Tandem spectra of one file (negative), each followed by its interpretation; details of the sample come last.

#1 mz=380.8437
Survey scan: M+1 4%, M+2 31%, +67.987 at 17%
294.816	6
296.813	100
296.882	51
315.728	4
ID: Reads as inorganic or metal-containing ion. tR 11.0 min. CE 35.

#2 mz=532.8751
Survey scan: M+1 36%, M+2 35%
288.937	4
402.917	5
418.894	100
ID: Reads as inorganic or metal-containing ion. tR 9.6 min. CE 35.

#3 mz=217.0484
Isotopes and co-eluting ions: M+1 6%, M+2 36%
181.072	100	C6H13O6- loss of HCl
ID: [M+Cl]- of C6H14O6; a weak lead is Mannitol, OCC(O)C(O)C(O)C(O)CO or something close to it. tR 12.4 min. CE 35.
Possible structures for C6H14O6 [M+Cl]- (probability): Mannitol, OCC(O)C(O)C(O)C(O)CO (54%); 3-(hydroxymethyl)pentane-1,2,3,4,5-pentol, OCC(O)C(O)(CO)C(O)CO (8%); something else (38%)

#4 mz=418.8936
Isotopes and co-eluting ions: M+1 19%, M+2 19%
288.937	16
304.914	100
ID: Reads as inorganic or metal-containing ion. tR 9.4 min. CE 35.

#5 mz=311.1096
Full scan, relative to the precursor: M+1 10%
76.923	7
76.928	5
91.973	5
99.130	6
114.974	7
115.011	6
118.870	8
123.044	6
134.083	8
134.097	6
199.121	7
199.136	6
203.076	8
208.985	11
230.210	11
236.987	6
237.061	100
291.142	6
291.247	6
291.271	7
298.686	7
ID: Formula: undetermined. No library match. tR 11.8 min. CE 35.

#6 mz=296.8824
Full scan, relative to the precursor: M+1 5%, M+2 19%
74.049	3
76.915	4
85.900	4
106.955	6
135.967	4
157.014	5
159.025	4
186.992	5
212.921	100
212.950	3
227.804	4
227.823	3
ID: Reads as inorganic or metal-containing ion. tR 11.4 min. CE 35.

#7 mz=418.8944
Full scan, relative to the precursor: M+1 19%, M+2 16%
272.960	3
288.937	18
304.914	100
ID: Reads as inorganic or metal-containing ion. tR 10.3 min. CE 35.

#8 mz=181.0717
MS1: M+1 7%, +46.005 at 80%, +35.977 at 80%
89.024	3
101.024	2
119.035	3
131.035	4	C5H7O4- loss of CH6O2
143.035	8
149.045	18	C5H9O5- loss of CH4O
161.045	7
163.061	74	C6H11O5- loss of H2O
181.072	100	C6H13O6- (precursor)
ID: [M-H]- of C6H14O6; probably Mannitol, OCC(O)C(O)C(O)C(O)CO or a near isomer. Likely class: Organooxygen compounds. tR 12.3 min. CE 35.
Possible structures for C6H14O6 [M-H]- (probability): Mannitol, OCC(O)C(O)C(O)C(O)CO (89%); something else (11%)

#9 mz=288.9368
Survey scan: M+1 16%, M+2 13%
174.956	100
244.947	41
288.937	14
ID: Reads as inorganic or metal-containing ion. tR 10.2 min. CE 35.

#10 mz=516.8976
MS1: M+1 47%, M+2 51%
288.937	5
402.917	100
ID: Reads as inorganic or metal-containing ion. tR 9.6 min. CE 35.

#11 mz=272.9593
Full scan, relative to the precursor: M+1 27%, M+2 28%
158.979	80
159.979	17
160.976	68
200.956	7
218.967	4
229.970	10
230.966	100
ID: Reads as inorganic or metal-containing ion. tR 10.0 min. CE 35.

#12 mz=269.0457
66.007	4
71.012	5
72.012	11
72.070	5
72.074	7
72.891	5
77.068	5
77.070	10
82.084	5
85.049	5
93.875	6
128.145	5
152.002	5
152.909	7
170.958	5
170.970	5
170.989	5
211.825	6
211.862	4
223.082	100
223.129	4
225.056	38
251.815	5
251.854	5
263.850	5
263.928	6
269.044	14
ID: Best ion formula, uncertain: C15H9O5-. Much of the strong signal is not assigned to this ion. tR 10.7 min. CE 35.

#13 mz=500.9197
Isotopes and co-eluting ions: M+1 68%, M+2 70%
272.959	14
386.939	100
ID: Reads as inorganic or metal-containing ion. A better scan would help confirm this. tR 9.8 min. CE 35.

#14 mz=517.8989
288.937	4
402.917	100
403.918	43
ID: Reads as inorganic or metal-containing ion. tR 9.9 min. CE 35.

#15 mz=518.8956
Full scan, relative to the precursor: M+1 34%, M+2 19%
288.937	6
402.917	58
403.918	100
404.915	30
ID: Reads as inorganic or metal-containing ion. tR 9.7 min. CE 35.

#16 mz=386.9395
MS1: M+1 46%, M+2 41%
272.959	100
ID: Reads as inorganic or metal-containing ion. tR 9.7 min. CE 35.

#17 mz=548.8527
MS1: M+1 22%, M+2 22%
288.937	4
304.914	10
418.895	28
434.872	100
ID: Reads as inorganic or metal-containing ion. tR 9.9 min. CE 35.

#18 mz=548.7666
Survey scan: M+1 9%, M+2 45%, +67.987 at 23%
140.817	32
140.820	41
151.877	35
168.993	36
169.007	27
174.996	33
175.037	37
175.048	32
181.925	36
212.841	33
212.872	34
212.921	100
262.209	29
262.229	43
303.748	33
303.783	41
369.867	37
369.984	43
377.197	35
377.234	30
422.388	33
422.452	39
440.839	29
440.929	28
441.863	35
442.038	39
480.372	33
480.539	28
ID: Reads as inorganic or metal-containing ion. A better scan would help confirm this. tR 10.9 min. CE 35.

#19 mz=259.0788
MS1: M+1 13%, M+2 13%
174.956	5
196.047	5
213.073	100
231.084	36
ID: Mass differences fit CO to 231.084, CH2O2 to 213.073. Formula: undetermined. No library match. tR 10.5 min. CE 35.

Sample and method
Listed for the study as a whole: Petroselinum crispum, blank sample
Acquired on: LTQ-FT (Thermo Fisher Scientific)
This injection: tissue: shoot; treatment: greenhouse grown, 34S labeled; cultivar: Paramount; organism: Petroselinum crispum
Dataset: LC-MS analysis of parsley
